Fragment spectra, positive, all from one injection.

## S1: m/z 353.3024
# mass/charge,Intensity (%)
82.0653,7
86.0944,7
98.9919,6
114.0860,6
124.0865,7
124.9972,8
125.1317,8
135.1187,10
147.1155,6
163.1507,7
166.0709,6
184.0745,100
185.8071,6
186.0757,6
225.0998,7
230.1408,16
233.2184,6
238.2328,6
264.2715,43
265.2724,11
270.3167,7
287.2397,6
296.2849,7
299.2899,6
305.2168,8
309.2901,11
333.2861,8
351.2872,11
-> Fragments with one fitting formula: 125.1317 C9H17+, 82.0653 C5H8N+. Formula: undetermined. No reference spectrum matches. RT 9.2 min.

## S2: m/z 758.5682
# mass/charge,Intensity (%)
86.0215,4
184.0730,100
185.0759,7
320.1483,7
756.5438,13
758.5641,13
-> C42H81NO8P+; most likely C42H80NO8P as [M+H]+. No structure assigned. This scan alone may not settle the call. RT 11.8 min.

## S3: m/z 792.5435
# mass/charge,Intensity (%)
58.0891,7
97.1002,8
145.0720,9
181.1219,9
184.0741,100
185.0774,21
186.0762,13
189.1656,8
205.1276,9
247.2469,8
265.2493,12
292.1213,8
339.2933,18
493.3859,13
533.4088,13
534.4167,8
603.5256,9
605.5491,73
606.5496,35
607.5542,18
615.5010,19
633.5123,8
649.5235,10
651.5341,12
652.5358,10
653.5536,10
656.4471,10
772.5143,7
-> Fragments with one fitting formula: 97.1002 C7H13+. Formula: undetermined. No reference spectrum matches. RT 8.0 min.

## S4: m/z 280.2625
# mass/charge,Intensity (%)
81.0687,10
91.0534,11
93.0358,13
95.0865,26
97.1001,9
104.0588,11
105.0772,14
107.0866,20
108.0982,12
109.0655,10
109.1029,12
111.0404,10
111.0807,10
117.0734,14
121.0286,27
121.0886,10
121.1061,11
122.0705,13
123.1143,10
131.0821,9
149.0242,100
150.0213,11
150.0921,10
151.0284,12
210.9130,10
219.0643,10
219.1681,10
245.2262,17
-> Best ion formula, uncertain: C18H34NO+. Some main peaks are unassigned, so the spectrum may be mixed. RT 8.0 min.

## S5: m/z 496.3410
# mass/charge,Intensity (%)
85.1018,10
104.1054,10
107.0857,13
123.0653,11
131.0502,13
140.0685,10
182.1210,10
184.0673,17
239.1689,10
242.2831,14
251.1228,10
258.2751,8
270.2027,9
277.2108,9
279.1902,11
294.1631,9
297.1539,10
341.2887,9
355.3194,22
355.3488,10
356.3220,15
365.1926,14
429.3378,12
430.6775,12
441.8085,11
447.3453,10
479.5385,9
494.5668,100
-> Neutral losses: C2H8NO4P to 355.3194. Fragments with one fitting formula: 107.0857 C8H11+, 85.1018 C6H13+. Formula: undetermined. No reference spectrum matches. RT 7.7 min.

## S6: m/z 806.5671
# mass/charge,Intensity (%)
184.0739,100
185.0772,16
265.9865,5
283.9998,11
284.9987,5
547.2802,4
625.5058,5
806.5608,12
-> Probably PC 38:6, C46H80NO8P, as [M+H]+. RT 9.3 min.

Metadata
Acquired on: maXis
Run type: medium control
Project: Bicarbonate and Pseudomonas 3D
Tags: 3D Microbial culture
Repository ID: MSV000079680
